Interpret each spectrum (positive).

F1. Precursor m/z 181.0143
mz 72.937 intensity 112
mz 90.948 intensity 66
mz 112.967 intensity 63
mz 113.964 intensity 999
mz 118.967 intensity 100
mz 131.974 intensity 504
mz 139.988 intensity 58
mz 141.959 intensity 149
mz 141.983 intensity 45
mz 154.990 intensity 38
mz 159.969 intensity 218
Reads as inorganic or metal-containing ion. RT = 7.3 min

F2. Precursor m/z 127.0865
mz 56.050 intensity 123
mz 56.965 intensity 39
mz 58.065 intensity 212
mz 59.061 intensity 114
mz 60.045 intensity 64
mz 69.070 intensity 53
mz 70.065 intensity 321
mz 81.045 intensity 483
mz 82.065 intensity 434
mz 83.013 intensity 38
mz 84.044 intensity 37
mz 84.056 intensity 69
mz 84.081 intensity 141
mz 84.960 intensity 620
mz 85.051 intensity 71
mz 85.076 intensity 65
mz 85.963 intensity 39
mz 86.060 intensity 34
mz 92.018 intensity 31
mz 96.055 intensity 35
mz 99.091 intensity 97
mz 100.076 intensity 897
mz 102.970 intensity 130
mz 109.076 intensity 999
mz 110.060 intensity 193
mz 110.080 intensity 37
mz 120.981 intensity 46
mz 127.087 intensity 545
C6H11N2O+; most likely C6H10N2O as [M+H]+. No structure assigned. RT = 7.3 min.
Assigned peaks: 127.087 = C6H11N2O+ precursor | 110.060 = C6H8NO+ | 109.076 = C6H9N2+ | 100.076 = C5H10NO+ | 99.091 = C5H11N2+ | 85.076 = C4H9N2+ | 84.081 = C5H10N+ | 82.065 = C5H8N+ | 81.045 = C4H5N2+ | 70.065 = C4H8N+ | 69.070 = C5H9+ | 60.045 = C2H6NO+ | 59.061 = C2H7N2+ | 58.065 = C3H8N+ | 56.050 = C3H6N+

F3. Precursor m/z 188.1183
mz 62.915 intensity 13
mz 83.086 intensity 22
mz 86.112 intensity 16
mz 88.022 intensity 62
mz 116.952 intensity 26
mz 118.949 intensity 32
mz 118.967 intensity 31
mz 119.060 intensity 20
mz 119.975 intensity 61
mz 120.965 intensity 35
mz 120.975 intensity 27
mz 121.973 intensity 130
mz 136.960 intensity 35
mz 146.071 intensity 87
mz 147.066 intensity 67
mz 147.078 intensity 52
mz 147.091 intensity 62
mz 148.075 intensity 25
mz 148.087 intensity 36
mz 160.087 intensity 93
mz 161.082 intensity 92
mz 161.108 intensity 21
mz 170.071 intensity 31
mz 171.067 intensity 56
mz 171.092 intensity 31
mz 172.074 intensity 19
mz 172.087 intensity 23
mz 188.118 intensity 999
Tentative composition C11H14N3+. RT = 7.3 min

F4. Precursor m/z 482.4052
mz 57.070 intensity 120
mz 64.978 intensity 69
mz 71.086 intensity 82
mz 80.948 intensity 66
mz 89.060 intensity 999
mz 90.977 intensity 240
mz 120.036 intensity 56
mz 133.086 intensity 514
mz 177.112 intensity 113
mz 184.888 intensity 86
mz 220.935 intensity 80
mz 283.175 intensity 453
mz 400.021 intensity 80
C25H56NO7+; most likely C25H52O7 as [M+NH4]+. No structure assigned. RT = 7.4 min.
Candidates for C25H52O7 [M+NH4]+, with the chance of each: CCCCCCCCCCCCCOCCOCCOCCOCCOCCOCCO, p=0.23 | CCCCCCCCCCCC(C)OCCOCCOCCOCCOCCOCCO (in silico), p=0.09 | not listed, p=0.68
Assigned peaks: 283.175 = C12H27O7+ | 71.086 = C5H11+ | 57.070 = C4H9+

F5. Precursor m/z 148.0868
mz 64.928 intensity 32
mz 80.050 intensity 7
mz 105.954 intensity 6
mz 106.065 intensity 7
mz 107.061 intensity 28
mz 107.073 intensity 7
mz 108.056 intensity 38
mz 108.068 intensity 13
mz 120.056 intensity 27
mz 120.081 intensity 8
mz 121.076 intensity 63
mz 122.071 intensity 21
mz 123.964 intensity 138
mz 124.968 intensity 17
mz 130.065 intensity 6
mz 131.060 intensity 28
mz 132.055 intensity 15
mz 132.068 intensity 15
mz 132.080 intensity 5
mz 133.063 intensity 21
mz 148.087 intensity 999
Tentative composition C8H10N3+. RT = 7.4 min.
Assigned peaks: 148.087 = C8H10N3+ precursor | 133.063 = C7H7N3+• | 132.068 = C8H8N2+• | 132.055 = C7H6N3+ | 131.060 = C8H7N2+ | 122.071 = C6H8N3+ | 121.076 = C7H9N2+ | 120.056 = C6H6N3+ | 108.056 = C5H6N3+ | 107.061 = C6H7N2+ | 106.065 = C7H8N+ | 80.050 = C5H6N+

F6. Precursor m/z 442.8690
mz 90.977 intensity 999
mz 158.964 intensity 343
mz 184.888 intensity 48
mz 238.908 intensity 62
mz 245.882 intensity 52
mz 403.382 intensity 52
Reads as inorganic or metal-containing ion. RT = 7.4 min

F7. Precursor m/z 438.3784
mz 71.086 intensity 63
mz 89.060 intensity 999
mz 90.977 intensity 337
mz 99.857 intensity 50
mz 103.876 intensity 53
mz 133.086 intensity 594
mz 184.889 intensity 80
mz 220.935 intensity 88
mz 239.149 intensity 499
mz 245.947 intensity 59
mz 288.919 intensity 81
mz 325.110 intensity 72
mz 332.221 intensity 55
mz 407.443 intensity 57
C23H52NO6+; most likely C23H48O6 as [M+NH4]+. No structure assigned. Likely class: Organooxygen compounds. This scan alone may not settle the call. RT = 7.4 min.
Candidates for C23H48O6 [M+NH4]+, with the chance of each: 2-[2-[2-[2-(2-tridecoxyethoxy)ethoxy]ethoxy]ethoxy]ethanol, CCCCCCCCCCCCCOCCOCCOCCOCCOCCO, p=0.30 | not listed, p=0.70
Assigned peaks: 239.149 = C10H23O6+ | 71.086 = C5H11+

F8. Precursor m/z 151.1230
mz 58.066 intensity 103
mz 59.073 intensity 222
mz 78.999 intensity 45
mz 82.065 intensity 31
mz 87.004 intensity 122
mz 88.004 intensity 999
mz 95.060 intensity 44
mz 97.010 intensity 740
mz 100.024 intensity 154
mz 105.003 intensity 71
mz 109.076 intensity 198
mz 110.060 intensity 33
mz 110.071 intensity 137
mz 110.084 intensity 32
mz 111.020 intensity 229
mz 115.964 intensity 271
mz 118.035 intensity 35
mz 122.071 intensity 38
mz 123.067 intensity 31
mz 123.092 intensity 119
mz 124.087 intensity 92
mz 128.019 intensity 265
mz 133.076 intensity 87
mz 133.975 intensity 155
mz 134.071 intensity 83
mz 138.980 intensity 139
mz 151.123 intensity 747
Tentative composition C9H15N2+. The call may need more than this one scan. RT = 7.4 min

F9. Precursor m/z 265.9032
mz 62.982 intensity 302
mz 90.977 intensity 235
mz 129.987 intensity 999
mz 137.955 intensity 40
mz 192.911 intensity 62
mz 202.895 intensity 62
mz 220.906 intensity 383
Reads as inorganic or metal-containing ion. RT = 7.4 min

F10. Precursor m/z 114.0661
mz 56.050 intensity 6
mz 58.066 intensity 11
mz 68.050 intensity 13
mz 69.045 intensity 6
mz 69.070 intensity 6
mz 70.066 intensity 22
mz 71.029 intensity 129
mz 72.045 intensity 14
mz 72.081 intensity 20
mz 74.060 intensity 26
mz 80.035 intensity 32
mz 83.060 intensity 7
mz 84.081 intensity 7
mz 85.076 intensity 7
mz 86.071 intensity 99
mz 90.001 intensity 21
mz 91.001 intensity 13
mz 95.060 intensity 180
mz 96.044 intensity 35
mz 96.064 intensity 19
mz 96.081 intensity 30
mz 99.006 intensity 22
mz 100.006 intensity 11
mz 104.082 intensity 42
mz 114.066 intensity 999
Tentative composition C4H8N3O+. This scan alone may not settle the call. RT = 7.4 min

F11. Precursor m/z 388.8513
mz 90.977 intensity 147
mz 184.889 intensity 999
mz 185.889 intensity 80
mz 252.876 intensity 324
Reads as inorganic or metal-containing ion. RT = 7.4 min

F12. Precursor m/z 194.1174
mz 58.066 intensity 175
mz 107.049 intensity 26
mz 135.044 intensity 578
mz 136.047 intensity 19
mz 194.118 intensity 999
[M]+ of C11H16NO2; best candidate, uncertain: (4-carboxyphenyl)methyl-trimethylazanium, C[N+](C)(C)Cc1ccc(C(=O)O)cc1. RT = 7.5 min.
Candidates for C11H16NO2 [M]+, with the chance of each: (4-carboxyphenyl)methyl-trimethylazanium, C[N+](C)(C)Cc1ccc(C(=O)O)cc1, p=0.58 | (3-carboxyphenyl)methyl-trimethylazanium, C[N+](C)(C)Cc1cccc(C(=O)O)c1, p=0.06 | not listed, p=0.36
Assigned peaks: 194.118 = C11H16NO2+ precursor | 135.044 = C8H7O2+ | 107.049 = C7H7O+ | 58.066 = C3H8N+

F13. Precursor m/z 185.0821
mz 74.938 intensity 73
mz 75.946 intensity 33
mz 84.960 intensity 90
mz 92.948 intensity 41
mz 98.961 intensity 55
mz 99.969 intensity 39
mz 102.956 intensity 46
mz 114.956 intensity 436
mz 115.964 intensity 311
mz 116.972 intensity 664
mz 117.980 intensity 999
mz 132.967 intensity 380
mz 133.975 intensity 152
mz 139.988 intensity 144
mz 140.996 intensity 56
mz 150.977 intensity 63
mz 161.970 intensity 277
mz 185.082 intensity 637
Reads as inorganic or metal-containing ion. RT = 7.5 min

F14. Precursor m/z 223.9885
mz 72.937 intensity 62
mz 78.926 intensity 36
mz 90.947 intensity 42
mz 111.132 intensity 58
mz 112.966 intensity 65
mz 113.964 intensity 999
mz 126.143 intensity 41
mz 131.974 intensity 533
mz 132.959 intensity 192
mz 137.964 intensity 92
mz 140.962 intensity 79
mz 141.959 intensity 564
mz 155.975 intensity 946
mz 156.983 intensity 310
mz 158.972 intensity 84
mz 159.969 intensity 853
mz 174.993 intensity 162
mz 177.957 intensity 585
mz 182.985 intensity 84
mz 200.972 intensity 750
Reads as inorganic or metal-containing ion. RT = 7.5 min

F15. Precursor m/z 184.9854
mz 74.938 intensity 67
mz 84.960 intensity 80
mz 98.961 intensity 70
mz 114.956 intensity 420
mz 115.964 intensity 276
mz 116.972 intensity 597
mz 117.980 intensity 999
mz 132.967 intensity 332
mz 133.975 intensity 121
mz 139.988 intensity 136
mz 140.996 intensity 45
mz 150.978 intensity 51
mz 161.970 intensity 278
Reads as inorganic or metal-containing ion. RT = 7.5 min

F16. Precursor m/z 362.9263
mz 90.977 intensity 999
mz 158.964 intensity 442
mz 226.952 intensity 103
Likely salt cluster ion: C5H5O10Na6+. RT = 7.5 min

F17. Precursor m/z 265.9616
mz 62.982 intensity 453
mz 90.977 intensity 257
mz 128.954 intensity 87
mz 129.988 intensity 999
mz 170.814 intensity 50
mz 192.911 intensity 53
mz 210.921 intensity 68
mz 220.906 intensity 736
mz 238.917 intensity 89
Reads as inorganic or metal-containing ion. RT = 7.5 min

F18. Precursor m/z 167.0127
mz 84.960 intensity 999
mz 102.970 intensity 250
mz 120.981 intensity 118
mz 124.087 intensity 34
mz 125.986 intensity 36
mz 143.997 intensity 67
Reads as inorganic or metal-containing ion. RT = 7.5 min

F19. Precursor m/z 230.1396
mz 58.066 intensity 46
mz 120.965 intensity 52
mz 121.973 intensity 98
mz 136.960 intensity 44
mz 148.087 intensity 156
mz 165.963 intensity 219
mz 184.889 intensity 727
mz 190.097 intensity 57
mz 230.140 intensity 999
Tentative composition C12H16N5+. This ion alone may not settle the call. RT = 7.5 min
